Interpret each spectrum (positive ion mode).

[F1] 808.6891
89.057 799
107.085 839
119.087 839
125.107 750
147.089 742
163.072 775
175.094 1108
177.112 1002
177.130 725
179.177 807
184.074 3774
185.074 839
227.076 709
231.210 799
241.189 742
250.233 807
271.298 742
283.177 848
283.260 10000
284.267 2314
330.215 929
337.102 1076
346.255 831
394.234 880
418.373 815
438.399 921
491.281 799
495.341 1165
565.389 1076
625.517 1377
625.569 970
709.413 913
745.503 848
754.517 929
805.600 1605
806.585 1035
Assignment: By mass alone: 125.107 C7H13N2+, 107.085 C8H11+. Observed at 9.6 min.

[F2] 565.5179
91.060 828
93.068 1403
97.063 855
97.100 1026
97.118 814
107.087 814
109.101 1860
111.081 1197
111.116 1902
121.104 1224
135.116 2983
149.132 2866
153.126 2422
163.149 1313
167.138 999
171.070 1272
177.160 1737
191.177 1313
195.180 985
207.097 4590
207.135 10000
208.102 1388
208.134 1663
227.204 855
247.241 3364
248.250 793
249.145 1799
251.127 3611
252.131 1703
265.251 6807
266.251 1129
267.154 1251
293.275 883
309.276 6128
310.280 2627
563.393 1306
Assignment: The ion is C36H69O4+. Some main peaks are unassigned, so the spectrum may be mixed. Observed at 9.0 min.

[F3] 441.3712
95.084 316
97.100 330 [C7H13+]
109.102 282
119.087 458
121.101 922 [C9H13+]
123.117 1044 [C9H15+]
133.101 633 [C10H13+]
135.080 385 [C9H11O+]
135.116 806 [C10H15+]
137.131 366 [C10H17+]
139.108 345
145.101 454 [C11H13+]
147.117 598 [C11H15+]
149.094 1718
149.131 654
159.115 306
161.132 431 [C12H17+]
163.148 359 [C12H19+]
175.148 380 [C13H19+]
177.162 556
179.141 363
187.147 294 [C14H19+]
189.162 862
191.176 588
205.192 295
215.178 258 [C16H23+]
233.185 538
235.169 426 [C15H23O2+]
247.203 276
261.220 399 [C18H29O+ (C12H20O lost)]
287.236 1511 [C20H31O+ (C10H18O lost)]
303.230 289 [C20H31O2+ (C10H18 lost)]
313.259 287
327.265 267
423.362 503 [C30H47O+ (H2O lost)]
441.371 10000 [C30H49O2+ precursor]
Assignment: C30H49O2+; most likely C30H48O2 as [M+H]+. No structure assigned. Class: Prenol lipids. Confidence 0.94. Observed at 9.5 min.

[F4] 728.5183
86.094 706
133.103 755
141.095 968
146.980 5801
148.050 743
157.131 718
184.073 10000
209.114 694 [C10H18NaO3+]
227.131 1035 [C15H17NO+•]
261.227 809
289.031 694
291.297 688
297.282 1102
331.050 724
337.104 883
337.269 1108 [C19H38NaO3+]
349.193 670
390.275 731
414.311 919
523.461 974
524.468 956
535.303 676
545.451 4072 [C33H62NaO4+ (C5H14NO4P lost)]
546.459 1649
553.456 700
554.410 706
669.441 2964 [C35H67NaO8P+ (C3H9N lost)]
670.445 1278
675.436 712
685.456 1065
724.468 889
725.417 1345
725.486 858
726.418 944
726.558 815
728.515 3542 [C38H76NNaO8P+ precursor]
Assignment: Best ion formula, uncertain: C38H76NNaO8P+. Class: Glycerophospholipids. Confidence 0.83. Observed at 8.9 min.

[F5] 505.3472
125.062 632
139.111 901 [C9H15O+]
149.099 832
149.133 532 [C11H17+]
177.090 932 [C11H13O2+]
185.103 732
187.145 1287
193.123 454 [C12H17O2+]
213.087 778
217.118 670 [C12H18NaO2+]
223.114 524
309.275 2505 [C18H38NaO2+ (C10H12O4 lost)]
310.281 478
435.314 678
451.254 485
484.296 508
486.405 647
487.362 447
490.375 555
505.350 10000 [C28H50NaO6+ precursor]
Assignment: Best ion formula, uncertain: C28H50NaO6+. A better scan would help confirm this. Confidence 0.73. Observed at 9.4 min.

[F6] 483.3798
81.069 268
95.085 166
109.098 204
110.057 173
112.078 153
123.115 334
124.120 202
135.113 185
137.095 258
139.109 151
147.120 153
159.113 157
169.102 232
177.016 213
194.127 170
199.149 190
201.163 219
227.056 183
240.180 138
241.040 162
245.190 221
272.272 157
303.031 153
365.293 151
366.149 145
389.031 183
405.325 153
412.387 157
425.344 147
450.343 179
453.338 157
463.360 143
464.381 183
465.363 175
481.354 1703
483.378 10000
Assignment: Best ion formula, uncertain: C30H52NaO3+. A better scan would help confirm this. Observed at 9.0 min.

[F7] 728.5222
109.107 492
120.965 525
120.998 529
135.115 487
146.982 2942
157.085 576 [C8H13O3+]
164.990 614
173.132 665 [C13H17+]
181.120 543
184.072 10000 [C9H12O4+•]
199.135 604
201.160 459
217.198 623
230.988 534
235.135 459
246.219 492
262.226 515
298.281 764
337.102 534
339.284 834
365.139 497
383.260 492
417.259 614 [C18H42O8P+]
423.217 525
457.250 548
462.308 487
503.291 534
523.469 1302 [C33H63O4+]
545.454 1573 [C35H61O4+ (C5H14NO4P lost)]
546.461 1321 [C31H65NO4P+ (C9H10O4 lost)]
669.444 1963 [C37H66O8P+ (C3H9N lost)]
725.429 646
725.524 1096
726.500 984
726.556 529
728.523 2229 [C40H75NO8P+ precursor]
Assignment: C40H75NO8P+; most likely C40H74NO8P as [M+H]+. No structure assigned. Class: Glycerophospholipids. Confidence 0.78. Observed at 9.1 min.

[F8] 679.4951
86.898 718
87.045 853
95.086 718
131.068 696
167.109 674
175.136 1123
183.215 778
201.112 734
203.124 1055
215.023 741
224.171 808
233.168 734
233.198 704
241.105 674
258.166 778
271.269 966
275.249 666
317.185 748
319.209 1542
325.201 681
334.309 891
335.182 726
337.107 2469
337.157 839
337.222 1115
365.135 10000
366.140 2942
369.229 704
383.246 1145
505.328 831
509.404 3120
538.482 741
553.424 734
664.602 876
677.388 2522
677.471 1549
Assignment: By mass alone: 95.086 C7H11+. Observed at 9.3 min.

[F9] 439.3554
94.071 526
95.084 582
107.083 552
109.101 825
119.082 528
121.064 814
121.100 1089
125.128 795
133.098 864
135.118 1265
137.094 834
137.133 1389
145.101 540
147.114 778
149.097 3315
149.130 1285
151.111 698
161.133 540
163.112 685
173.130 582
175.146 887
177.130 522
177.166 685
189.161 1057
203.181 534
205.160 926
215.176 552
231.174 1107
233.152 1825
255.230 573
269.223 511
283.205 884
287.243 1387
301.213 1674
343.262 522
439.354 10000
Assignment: The ion is C30H47O2+. Observed at 9.6 min.

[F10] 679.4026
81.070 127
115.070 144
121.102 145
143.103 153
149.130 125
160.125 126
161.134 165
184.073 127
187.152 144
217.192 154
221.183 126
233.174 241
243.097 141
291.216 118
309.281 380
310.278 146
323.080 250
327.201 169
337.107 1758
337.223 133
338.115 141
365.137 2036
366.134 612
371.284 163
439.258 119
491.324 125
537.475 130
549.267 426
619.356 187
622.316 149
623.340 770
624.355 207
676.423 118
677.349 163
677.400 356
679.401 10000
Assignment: Precursor loses C4H8 to 623.340. By mass alone: 121.102 C9H13+, 81.070 C6H9+. Observed at 9.3 min.

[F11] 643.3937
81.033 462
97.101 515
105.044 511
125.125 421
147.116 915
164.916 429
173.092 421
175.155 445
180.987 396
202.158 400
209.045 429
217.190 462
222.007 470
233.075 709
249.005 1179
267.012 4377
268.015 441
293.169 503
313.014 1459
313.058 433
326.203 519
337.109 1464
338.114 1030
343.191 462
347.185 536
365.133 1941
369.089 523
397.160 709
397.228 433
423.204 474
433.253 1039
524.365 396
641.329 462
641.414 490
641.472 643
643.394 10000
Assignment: By mass alone: 147.116 C11H15+, 105.044 C6H5N2+, 97.101 C7H13+. Observed at 9.1 min.

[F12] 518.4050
83.085 1348 [C6H11+]
95.086 1094 [C7H11+]
97.101 2266 [C7H13+]
101.060 1058 [C5H9O2+]
107.084 945
112.118 927
113.060 735 [C6H9O2+]
125.097 2913 [C8H13O+]
129.056 761
136.085 858
141.175 1068
153.087 779
154.135 726
157.011 726
171.101 2021 [C9H15O3+]
179.066 735
189.112 3315 [C9H17O4+]
197.079 953 [C10H13O4+]
223.060 735
224.073 717
227.126 10000 [C12H19O4+]
239.124 1373
239.237 1163 [C16H31O+]
245.137 6201 [C12H21O5+]
246.146 1199
309.279 4592 [C20H37O2+]
313.226 743
313.275 8013
315.196 779
323.288 858
341.276 717
383.305 753
483.365 8477 [C28H51O6+ (H2O + NH3 lost)]
484.369 1329
515.369 2126
516.372 1321
Assignment: Best ion formula, uncertain: C28H56NO7+. Observed at 9.1 min.

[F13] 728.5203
133.086 798
139.105 545
146.979 2681
147.096 623
147.982 556
149.054 584
149.093 753
159.117 567 [C12H15+]
184.073 10000 [C5H15NO4P+]
217.121 573 [C14H17O2+]
227.120 848
241.145 635
247.202 562
293.209 680 [C18H29O3+]
303.129 595
305.026 567
337.107 1337
337.276 1202 [C24H35N+•]
350.072 719
387.245 685
389.295 640
415.240 736
439.231 567
447.312 820
523.438 691
523.475 1028 [C36H61NO+•]
545.460 983
546.457 742
547.465 567
553.428 719
669.445 1163 [C37H66O8P+ (C3H9N lost)]
725.482 1236
725.537 1068
725.574 685
726.471 1062
726.552 696
Assignment: Probably PC 32:3, C40H74NO8P, as [M+H]+. Confidence 0.75. Observed at 9.1 min.

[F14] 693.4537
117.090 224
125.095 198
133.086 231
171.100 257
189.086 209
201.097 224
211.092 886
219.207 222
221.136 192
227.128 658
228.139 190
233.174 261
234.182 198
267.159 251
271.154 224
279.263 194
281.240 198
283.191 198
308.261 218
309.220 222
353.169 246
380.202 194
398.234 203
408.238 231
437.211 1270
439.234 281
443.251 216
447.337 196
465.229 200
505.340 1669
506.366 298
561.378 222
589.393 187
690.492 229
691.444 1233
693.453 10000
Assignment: By mass alone: 133.086 C6H13O3+. Observed at 9.6 min.

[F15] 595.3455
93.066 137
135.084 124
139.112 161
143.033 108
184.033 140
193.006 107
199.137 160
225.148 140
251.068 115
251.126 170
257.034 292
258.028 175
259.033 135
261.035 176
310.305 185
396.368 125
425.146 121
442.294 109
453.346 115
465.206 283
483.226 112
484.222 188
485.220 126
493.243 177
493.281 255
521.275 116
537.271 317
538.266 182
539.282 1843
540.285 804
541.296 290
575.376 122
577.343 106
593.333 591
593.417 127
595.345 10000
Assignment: Precursor loses C4H8 to 539.282. By mass alone: 139.112 C9H15O+. Observed at 9.2 min.

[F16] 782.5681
81.072 508
100.113 414
107.088 492
109.127 503
131.080 477
133.086 1041
146.981 684
157.120 466
161.041 420
162.061 435
184.073 10000 [C5H15NO4P+]
197.147 492
227.156 565
233.159 555
239.129 534
259.161 544
262.246 487
267.156 409
276.229 404
310.285 456
373.270 497
479.348 461 [C25H52O6P+]
577.512 684
616.424 523
631.425 420
723.469 440
723.497 518 [C41H72O8P+ (C3H9N lost)]
724.492 544 [C40H71NO8P+ (C4H10 lost)]
748.588 497
779.445 529
779.561 523
780.443 643
780.547 1752
780.601 606
780.656 471
782.573 995 [C44H81NO8P+ precursor]
Assignment: Probably PC 36:4, C44H80NO8P, as [M+H]+. Confidence 0.75. Observed at 9.5 min.

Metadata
Sample origin: Homo sapiens
MS platform: maXis
Study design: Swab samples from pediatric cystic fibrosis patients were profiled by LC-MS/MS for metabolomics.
Method: maXis LC-MS/MS
Clinical group: pediatric cystic fibrosis
Data set: Pediatric CF samples
Repository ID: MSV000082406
